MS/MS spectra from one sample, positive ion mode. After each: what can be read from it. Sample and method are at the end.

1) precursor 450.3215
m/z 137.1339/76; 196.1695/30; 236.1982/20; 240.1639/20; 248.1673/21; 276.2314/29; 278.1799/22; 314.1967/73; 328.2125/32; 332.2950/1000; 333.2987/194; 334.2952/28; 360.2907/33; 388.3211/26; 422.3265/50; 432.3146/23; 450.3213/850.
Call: Candidate ion formulas, none certain: C26H44NO5+, score 0.93. The first would be C26H43NO5 as [M+H]+. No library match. RT = 459 s

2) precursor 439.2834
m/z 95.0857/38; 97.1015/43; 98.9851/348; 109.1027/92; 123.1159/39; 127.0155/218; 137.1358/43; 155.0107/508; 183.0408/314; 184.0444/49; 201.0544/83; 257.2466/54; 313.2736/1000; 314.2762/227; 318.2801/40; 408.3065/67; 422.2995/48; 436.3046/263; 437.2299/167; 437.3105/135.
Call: Best ion formula, uncertain: C21H44O7P+. Another ion of the same compound would help confirm this. Confidence 0.63. RT = 470 s

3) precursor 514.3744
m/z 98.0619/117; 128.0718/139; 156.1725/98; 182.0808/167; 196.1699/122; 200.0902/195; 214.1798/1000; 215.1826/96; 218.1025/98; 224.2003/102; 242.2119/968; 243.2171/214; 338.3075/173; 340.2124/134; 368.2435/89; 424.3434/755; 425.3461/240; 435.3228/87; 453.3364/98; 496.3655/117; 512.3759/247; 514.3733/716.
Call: Best ion formula, uncertain: C28H52NO7+. Confidence 0.61. RT = 487 s

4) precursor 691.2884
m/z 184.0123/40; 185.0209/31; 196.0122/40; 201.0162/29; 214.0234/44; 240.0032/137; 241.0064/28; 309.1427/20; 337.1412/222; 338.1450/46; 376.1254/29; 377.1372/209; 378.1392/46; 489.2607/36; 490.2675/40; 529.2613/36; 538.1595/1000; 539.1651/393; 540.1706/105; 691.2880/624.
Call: [M+Na]+ of C40H44O9; a weak lead is CC(=CCOc1c2c(cc3occc13)OC1(C=C2)OC(CCC(C)=CCOc2ccc3ccc(=O)oc3c2)C(C)(C)O1)CCC1OC1(C)C or something close to it. Confidence 0.51. RT = 518 s.
Structure candidates for C40H44O9 [M+Na]+, most likely first: CC(=CCOc1c2c(cc3occc13)OC1(C=C2)OC(CCC(C)=CCOc2ccc3ccc(=O)oc3c2)C(C)(C)O1)CCC1OC1(C)C (30%) | CC(=CCOc1ccc2c(c1)OC1(C=C2)OC(CCC(C)=CCOc2c3ccoc3cc3oc(=O)ccc23)C(C)(C)O1)CCC1OC1(C)C (14%) | CC(=CCOc1coc2cc3c(cc12)C=CC1(O3)OC(CCC(C)=CCOc2ccc3ccc(=O)oc3c2)C(C)(C)O1)CCC1OC1(C)C (5%) | CC(=CCOc1cccc2c1C=CC1(O2)OC(CCC(C)=CCOc2c3ccoc3cc3oc(=O)ccc23)C(C)(C)O1)CCC1OC1(C)C (5%) | CC(=CCOC1=CC2(Oc3cc4occc4cc31)OC(CCC(C)=CCOc1ccc3ccc(=O)oc3c1)C(C)(C)O2)CCC1OC1(C)C (3%) | something else (43%)

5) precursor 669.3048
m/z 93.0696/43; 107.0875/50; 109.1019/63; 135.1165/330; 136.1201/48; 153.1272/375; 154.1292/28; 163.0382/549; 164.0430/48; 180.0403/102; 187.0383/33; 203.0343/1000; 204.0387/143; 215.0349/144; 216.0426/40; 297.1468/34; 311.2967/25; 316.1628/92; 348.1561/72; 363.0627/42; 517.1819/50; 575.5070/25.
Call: Likely formula C40H44O9 ([M+H]+, ion C40H45O9+). Another ion of the same compound would help confirm this. Confidence 0.77. RT = 519 s

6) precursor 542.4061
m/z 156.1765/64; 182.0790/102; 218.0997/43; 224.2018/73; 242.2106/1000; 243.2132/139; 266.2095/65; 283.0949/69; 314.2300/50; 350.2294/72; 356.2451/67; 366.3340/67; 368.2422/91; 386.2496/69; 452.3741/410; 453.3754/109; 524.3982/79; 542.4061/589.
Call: Best ion formula, uncertain: C30H56NO7+. RT = 522 s

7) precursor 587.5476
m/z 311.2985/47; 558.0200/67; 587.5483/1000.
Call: Best ion formula, uncertain: C36H72N2NaO2+. Another ion of the same compound would help confirm this. RT = 536 s

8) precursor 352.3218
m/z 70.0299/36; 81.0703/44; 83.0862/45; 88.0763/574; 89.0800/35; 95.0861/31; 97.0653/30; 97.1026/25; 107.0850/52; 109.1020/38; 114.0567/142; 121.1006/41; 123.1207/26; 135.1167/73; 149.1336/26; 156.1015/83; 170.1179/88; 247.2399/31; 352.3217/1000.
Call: [M+H]+ of C22H41NO2; a weak lead is 1-morpholin-4-yloctadec-9-en-1-one, CCCCCCCCC=CCCCCCCCC(=O)N1CCOCC1 or something close to it. Confidence 0.68. RT = 548 s.
Structure candidates for C22H41NO2 [M+H]+, most likely first: 1-morpholin-4-yloctadec-9-en-1-one, CCCCCCCCC=CCCCCCCCC(=O)N1CCOCC1 (68%) | something else (32%)

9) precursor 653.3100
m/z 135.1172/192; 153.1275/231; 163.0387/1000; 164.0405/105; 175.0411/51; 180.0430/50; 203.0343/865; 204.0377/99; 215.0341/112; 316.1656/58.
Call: Low-mass fragments fit 153.1275 C10H17O+, 135.1172 C10H15+. Formula: undetermined. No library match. RT = 567 s

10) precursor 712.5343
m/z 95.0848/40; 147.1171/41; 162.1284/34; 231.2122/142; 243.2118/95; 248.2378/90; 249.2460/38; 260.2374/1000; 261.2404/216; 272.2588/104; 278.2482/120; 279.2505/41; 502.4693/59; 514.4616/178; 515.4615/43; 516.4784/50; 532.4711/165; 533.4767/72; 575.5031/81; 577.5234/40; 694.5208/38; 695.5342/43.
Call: Losses from the precursor: C6H12O6 to 532.4711. A weak lead: HexCer 34:3;O3, C40H73NO9, [M+H]+. Confidence 0.59. RT = 574 s

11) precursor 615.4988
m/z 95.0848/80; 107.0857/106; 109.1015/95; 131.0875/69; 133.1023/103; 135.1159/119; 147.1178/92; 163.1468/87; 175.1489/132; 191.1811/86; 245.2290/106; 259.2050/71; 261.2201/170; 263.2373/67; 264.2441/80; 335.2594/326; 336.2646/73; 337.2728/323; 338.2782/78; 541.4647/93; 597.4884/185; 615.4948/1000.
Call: Losses from the precursor: H2O to 597.4884. Low-mass fragments fit 109.1015 C8H13+, 107.0857 C8H11+. Formula: undetermined. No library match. RT = 594 s

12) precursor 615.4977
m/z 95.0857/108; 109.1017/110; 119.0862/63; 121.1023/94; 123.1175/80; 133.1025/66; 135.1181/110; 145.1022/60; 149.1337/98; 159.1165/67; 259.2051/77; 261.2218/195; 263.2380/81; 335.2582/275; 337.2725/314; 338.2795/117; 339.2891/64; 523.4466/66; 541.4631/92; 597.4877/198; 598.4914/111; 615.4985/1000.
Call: Losses from the precursor: H2O to 597.4877. Ion formula C39H67O5+; adduct and structure open. Class: Glycerolipids. Confidence 1.00. RT = 628 s

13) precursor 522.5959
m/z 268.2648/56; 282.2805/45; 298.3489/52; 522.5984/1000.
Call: Best ion formula, uncertain: C36H76N+. A better scan would help confirm this. RT = 694 s

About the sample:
Source given for the study: food metagenome
MS platform: maXis
Study design: Untargeted LC-MS/MS profiling of many fruit, vegetable and mixed food items from the Global FoodOmics project, each extracted with ethanol. The design is a catalogue of different foods, with blanks and standard mixes.
Preparation in this study: Standard ethanol extraction of food; C18 reversed-phase UHPLC, Bruker maXis Impact QTOF, positive polarity LC-MS/MS.
Method: C18 UHPLC, positive mode, maXis Impact
Extract: ethanol
Material: Grapefruit_peel
Study: GFOP - Food - plate26 fruit/veg mixed
